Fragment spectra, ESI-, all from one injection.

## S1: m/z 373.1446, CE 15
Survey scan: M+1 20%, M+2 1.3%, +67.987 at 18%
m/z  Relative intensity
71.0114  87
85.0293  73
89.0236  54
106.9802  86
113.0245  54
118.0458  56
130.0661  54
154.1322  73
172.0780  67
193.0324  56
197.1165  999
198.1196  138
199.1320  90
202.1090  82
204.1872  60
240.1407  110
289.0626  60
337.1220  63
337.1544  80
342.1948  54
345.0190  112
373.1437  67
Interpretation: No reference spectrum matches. Formula: undetermined. Retention time: 4.4 min.

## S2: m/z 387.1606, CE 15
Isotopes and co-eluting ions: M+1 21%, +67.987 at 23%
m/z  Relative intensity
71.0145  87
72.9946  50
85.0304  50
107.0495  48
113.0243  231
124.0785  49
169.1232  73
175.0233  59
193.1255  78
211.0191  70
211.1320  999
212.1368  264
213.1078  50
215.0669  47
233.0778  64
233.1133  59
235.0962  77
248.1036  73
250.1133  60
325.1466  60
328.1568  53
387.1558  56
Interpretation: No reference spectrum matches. Formula: undetermined. Retention time: 5.0 min.

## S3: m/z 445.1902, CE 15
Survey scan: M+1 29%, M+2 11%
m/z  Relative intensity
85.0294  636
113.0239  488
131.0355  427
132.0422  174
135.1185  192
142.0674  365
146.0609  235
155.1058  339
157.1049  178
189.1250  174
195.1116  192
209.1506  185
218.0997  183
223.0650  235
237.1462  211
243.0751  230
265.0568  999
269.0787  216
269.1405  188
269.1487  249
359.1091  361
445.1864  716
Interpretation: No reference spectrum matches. Formula: undetermined. Retention time: 3.7 min.

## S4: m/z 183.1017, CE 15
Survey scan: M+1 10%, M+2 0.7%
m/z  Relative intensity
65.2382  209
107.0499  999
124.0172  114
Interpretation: Ion C10H15O3-, likely [M-H]- of C10H16O3; structure open. A better scan would help confirm this. Retention time: 4.5 min.
Peak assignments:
- 107.0499 C7H7O- (C3H8O2 lost)

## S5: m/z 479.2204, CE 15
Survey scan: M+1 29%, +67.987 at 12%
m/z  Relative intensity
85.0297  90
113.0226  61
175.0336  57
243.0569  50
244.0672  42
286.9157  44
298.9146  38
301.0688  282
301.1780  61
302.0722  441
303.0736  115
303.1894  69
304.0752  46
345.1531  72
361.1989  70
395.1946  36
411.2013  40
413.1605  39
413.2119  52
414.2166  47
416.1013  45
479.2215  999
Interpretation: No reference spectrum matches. Formula: undetermined. Mass differences fit C6H8O6 to 303.1894. Retention time: 5.2 min.

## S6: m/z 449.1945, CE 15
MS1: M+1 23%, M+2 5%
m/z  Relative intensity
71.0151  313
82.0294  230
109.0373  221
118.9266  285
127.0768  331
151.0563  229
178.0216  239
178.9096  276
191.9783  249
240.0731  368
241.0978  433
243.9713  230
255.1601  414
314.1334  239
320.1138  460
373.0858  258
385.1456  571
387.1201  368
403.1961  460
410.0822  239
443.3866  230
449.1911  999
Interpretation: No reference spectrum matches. Formula: undetermined. Retention time: 4.5 min.

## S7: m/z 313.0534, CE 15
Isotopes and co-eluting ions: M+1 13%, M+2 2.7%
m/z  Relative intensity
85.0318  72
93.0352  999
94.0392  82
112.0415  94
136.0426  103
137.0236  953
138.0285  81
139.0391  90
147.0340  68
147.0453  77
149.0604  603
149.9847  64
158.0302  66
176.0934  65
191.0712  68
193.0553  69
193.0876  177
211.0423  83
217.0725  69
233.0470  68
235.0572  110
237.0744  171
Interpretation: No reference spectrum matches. Formula: undetermined. Mass differences fit C6H8O6 to 137.0236. Retention time: 2.2 min.

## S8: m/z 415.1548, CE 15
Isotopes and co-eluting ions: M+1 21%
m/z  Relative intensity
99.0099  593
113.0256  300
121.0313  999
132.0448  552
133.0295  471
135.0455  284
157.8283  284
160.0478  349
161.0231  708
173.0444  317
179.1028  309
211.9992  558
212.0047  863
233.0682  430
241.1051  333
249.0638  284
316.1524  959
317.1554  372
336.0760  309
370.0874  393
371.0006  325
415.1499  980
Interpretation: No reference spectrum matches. Formula: undetermined. Retention time: 2.3 min.

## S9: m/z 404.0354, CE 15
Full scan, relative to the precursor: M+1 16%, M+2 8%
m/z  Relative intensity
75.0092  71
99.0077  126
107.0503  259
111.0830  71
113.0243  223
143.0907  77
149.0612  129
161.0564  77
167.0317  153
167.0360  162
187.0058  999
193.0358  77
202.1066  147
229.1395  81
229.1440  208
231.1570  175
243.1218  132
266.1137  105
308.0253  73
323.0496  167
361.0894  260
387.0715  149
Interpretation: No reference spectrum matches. Formula: undetermined. Retention time: 3.0 min.

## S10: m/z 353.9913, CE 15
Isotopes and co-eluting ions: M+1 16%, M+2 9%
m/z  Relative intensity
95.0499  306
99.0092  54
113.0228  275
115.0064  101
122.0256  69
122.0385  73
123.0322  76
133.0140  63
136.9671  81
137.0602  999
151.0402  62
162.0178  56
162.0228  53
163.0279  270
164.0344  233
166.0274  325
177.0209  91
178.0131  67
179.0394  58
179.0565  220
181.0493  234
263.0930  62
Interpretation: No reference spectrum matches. Formula: undetermined. Retention time: 1.8 min.

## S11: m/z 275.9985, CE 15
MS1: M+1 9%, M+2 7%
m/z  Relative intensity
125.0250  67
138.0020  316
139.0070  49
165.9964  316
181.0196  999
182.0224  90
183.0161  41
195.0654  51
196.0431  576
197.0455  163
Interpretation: Tentatively 3-(methylthio)acetaminophen sulfate, CSc1cc(NC(C)=O)ccc1OS(=O)(=O)O (C9H11NO5S2, [M-H]-). Retention time: 2.2 min.
Peak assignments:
- 196.0431 C9H10NO2S- (SO3 lost)
- 165.9964 C7H4NO2S-
- 138.0020 C6H4NOS-
- 125.0250 C6H5O3-
Structure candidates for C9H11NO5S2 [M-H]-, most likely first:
- 3-(methylthio)acetaminophen sulfate, CSc1cc(NC(C)=O)ccc1OS(=O)(=O)O (54%)
- none of these (46%)

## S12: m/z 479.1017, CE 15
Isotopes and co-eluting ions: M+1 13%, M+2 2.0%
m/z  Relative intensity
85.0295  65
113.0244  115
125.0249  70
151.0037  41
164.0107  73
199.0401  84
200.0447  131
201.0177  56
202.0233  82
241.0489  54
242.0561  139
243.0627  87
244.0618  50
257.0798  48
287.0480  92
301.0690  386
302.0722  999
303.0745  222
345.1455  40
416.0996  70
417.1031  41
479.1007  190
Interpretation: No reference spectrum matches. Formula: undetermined. Retention time: 5.2 min.

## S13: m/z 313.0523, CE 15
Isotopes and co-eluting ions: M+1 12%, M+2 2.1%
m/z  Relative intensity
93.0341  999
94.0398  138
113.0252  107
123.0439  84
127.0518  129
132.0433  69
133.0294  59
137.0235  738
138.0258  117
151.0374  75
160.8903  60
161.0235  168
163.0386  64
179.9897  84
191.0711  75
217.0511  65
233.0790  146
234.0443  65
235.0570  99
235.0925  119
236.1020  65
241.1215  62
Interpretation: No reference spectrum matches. Tentative formulas, best first: C9H17N2O6S2- (89% of fragment height). Retention time: 2.6 min.

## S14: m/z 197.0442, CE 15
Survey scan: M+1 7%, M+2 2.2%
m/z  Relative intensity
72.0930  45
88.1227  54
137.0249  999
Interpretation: Composition C9H9O5-; not identified further. A better scan would help confirm this. Retention time: 1.5 min.
Peak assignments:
- 137.0249 C7H5O3- (C2H4O2 lost)

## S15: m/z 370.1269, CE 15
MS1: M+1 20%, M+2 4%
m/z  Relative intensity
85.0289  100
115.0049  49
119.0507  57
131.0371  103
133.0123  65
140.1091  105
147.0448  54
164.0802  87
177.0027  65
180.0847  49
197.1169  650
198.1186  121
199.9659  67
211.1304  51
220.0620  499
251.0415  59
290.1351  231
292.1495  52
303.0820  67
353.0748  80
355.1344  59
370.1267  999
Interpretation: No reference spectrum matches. Formula: undetermined. Retention time: 4.4 min.

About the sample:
Instrument: Waters SYNAPT G2-S
